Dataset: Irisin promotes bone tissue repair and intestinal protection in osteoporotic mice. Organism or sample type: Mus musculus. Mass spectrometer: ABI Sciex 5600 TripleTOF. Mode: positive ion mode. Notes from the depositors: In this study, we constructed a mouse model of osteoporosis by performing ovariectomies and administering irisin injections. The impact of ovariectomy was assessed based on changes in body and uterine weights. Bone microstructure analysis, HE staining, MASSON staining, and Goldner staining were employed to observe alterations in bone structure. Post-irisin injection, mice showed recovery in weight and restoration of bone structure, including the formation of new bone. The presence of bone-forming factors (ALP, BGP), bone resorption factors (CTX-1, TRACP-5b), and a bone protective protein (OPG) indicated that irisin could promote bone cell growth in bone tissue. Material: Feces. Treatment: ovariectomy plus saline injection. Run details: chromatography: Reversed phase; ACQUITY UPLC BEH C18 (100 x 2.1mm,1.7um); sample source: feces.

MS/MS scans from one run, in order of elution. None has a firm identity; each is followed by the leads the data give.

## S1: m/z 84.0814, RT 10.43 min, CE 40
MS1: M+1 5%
Strong (> 25 %) | 67.055 [C5H7+ (loss of NH3)], 84.081 [C5H10N+ (precursor)]
Weak (≤ 25 %) | 56.050 [C3H6N+ (loss of C2H4)], 57.071 [C4H9+ (loss of HCN)], 65.039, 69.058, 82.066
Likely formula C5H9N ([M+H]+, ion C5H10N+). Confidence 0.83.

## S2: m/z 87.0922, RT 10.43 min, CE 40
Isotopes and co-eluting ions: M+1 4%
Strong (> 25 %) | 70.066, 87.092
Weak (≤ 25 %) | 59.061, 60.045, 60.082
Formula candidates: C4H11N2+ 0.89. Top candidate: [M+H]+ of C4H10N2. If C4H11N2+: peaks explained: 70.066 C4H8N+, 60.082 C3H10N+, 59.061 C2H7N2+. Neutral losses: NH3 to 70.066, C2H4 to 59.061.

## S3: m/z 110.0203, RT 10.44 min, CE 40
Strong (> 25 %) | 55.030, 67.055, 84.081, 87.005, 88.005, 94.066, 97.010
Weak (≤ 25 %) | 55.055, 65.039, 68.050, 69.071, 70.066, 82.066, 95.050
Small ions: 65.039 C5H5+.

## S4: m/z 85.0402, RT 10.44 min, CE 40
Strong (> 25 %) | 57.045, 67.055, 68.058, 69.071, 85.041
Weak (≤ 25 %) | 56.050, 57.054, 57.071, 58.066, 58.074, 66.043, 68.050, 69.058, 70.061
Tentative composition C3H5N2O+. This spectrum alone may not be enough to confirm it. The spectrum may be mixed.

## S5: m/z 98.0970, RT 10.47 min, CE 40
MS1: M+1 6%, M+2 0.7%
Strong (> 25 %) | 70.066 [C4H8N+ (loss of C2H4)], 98.097 [C6H12N+ (precursor)]
Weak (≤ 25 %) | 53.039 [C4H5+ (loss of C2H7N)], 55.055 [C4H7+ (loss of C2H5N)], 56.050 [C3H6N+ (loss of C3H6)], 69.058, 71.061, 79.055, 81.071 [C6H9+ (loss of NH3)]
Likely formula C6H11N ([M+H]+, ion C6H12N+). Confidence 0.74.

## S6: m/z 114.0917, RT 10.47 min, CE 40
Strong (> 25 %) | 55.055 [C4H7+ (loss of C2H5NO)], 58.066 [C3H8N+ (loss of C3H4O)], 69.071 [C5H9+ (loss of CH3NO)], 114.092 [C6H12NO+ (precursor)]
Weak (≤ 25 %) | 70.066 [C4H8N+ (loss of C2H4O)], 72.081 [C4H10N+ (loss of C2H2O)], 79.055 [C6H7+ (loss of H2O + NH3)], 86.097 [C5H12N+ (loss of CO)], 97.102
[M+H]+ of C6H11NO, probably Caprolactam, OC1=NCCCCC1. Confidence 0.78. The spectrum may be mixed.
Possible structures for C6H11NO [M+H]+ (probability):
Caprolactam, OC1=NCCCCC1 (0.78)
something else (0.22)

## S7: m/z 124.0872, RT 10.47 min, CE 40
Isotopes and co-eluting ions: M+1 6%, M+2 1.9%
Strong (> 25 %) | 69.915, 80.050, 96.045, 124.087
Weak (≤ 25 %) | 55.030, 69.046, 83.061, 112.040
Likely formula C6H9N3 ([M+H]+, ion C6H10N3+).

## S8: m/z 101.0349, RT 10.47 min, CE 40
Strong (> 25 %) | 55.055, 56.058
Tentative composition C3H5N2O2+. The spectrum may be mixed.
